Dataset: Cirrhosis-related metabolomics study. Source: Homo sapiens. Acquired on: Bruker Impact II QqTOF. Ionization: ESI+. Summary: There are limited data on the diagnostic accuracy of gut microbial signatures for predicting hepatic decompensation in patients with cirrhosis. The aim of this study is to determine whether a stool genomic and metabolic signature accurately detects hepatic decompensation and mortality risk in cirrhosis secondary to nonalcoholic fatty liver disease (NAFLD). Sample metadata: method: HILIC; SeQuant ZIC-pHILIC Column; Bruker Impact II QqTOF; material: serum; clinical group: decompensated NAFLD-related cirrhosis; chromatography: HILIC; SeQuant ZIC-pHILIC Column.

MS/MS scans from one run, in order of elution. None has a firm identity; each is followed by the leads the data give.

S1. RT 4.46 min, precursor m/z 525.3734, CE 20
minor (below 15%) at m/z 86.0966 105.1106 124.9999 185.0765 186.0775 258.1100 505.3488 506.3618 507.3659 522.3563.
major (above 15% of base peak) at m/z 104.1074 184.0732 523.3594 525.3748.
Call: Ion formula C26H55NO7P+; adduct and structure open. Class: Glycerophospholipids. The selected precursor is its M+1 isotope peak.

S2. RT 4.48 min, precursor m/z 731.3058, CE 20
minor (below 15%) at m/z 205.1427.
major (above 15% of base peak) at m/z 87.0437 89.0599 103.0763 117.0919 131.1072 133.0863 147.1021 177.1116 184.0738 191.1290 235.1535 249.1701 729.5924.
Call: Formula candidates: C41H47O12+, score 0.17. Small ions: 117.0919 C6H13O2+, 103.0763 C5H11O2+, 89.0599 C4H9O2+, 87.0437 C4H7O2+. Often a marker: 89.0599 (polyethylene glycol unit); isomers are possible. The spectrum may be mixed.

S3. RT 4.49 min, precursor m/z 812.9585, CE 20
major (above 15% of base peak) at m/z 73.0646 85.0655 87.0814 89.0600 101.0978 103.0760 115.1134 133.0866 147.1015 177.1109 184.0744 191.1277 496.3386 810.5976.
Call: Small ions: 89.0600 C4H9O2+, 87.0814 C5H11O+. Often a marker: 89.0600 (polyethylene glycol unit); isomers are possible. The spectrum may be mixed.
